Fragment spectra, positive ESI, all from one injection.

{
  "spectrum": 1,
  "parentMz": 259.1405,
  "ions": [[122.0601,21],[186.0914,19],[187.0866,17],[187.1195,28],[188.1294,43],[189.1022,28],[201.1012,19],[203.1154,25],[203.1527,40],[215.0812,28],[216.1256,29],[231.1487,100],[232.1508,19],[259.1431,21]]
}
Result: Likely formula C15H18N2O2 ([M+H]+, ion C15H19N2O2+). It comes off at 3.1 min.

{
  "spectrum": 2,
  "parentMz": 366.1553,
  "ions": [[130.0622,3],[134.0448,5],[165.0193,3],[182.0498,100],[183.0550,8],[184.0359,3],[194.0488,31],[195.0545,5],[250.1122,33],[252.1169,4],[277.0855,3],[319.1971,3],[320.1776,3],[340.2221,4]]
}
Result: Likely formula C16H23N5O3S ([M+H]+, ion C16H24N5O3S+). Class: Purine nucleosides. It comes off at 3.2 min.
Structure candidates for C16H23N5O3S [M+H]+, most likely first: 19% CSc1nc(NCC=C(C)C)c2ncn(C3CC(O)C(CO)O3)c2n1 (in silico); 81% other

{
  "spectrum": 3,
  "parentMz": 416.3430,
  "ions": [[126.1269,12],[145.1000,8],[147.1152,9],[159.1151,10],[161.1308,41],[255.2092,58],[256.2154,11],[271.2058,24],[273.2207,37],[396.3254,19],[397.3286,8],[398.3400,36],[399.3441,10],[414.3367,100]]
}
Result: Ion formula probably C27H44NO2+. The selected precursor is its M+2 isotope peak. It comes off at 3.7 min.

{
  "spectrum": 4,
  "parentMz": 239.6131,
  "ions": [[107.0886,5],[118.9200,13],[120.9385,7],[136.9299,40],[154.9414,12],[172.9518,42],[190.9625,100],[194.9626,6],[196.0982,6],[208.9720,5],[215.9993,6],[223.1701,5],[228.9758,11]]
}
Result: Reads as inorganic or metal-containing ion. It comes off at 5.0 min.

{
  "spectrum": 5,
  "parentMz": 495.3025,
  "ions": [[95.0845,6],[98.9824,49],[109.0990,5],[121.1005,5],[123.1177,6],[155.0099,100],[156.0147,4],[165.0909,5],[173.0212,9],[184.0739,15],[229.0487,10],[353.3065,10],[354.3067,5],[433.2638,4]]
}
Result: Likely formula C24H47O8P ([M+H]+, ion C24H48O8P+). Class: Glycerophospholipids. It comes off at 6.4 min.

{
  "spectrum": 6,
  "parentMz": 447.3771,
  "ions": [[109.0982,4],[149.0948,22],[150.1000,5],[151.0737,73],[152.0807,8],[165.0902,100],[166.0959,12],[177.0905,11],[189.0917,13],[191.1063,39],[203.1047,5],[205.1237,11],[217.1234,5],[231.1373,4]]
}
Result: Main product ions: 165.0902 C10H13O2+, 151.0737 C9H11O2+. Ion formula probably C29H51O3+. It comes off at 8.2 min.
Structure candidates for C29H50O3 [M+H]+, most likely first: 12% Tocopherylquinone, CC1=C(C)C(=O)C(CCC(C)(O)CCCC(C)CCCC(C)CCCC(C)C)=C(C)C1=O; 9% 13-hydroxy-alpha-tocopherol, Cc1c(C)c2c(c(C)c1O)CCC(C)(CCCC(C)CCCC(C)CCCC(C)CO)O2; 8% Cc1c(C)c2c(c(C)c1O)CCC(C)(CCCC(C)CC(O)CC(C)CCCC(C)C)O2; 5% Cc1c(C)c2c(c(C)c1O)CCC(C)(CCCC(C)CCCC(C)CCCC(C)(C)O)O2; 4% Cc1c(C)c2c(c(C)c1O)CC(O)C(C)(CCCC(C)CCCC(C)CCCC(C)C)O2 (in silico); 62% other

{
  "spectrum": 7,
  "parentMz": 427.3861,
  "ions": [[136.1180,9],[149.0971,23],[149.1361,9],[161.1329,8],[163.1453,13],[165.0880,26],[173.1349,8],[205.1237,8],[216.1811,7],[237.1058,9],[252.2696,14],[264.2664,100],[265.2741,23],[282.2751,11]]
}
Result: Fragment formulas: 264.2664 C18H34N+, 252.2696 C17H34N+, 205.1237 C13H17O2+, 163.1453 C7H19N2O2+, 161.1329 C12H17+, 149.0971 C10H13O+. A weak lead: Cer 25:2;O2, C25H47NO3, [M+NH4]+. It comes off at 10.5 min.

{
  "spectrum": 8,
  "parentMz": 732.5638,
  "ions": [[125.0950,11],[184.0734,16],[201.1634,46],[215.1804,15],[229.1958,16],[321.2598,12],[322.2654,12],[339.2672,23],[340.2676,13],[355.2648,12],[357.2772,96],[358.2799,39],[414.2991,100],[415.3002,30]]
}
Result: Ion formula probably C40H78NO10+. This scan alone may not settle the call. It comes off at 11.6 min.

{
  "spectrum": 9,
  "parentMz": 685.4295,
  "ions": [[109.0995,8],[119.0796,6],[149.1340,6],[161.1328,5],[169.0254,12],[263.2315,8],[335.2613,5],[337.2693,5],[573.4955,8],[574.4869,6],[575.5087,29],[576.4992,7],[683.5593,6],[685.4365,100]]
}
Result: Ion formula probably C42H63NaO4P+. This ion alone may not settle the call. It comes off at 14.0 min.

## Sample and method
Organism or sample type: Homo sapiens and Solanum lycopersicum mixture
Instrument: maXis
Material: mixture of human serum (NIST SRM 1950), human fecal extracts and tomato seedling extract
Extract: 70/30 methanol/water, SPE Oasis HLB
Serum percent: 25
Title: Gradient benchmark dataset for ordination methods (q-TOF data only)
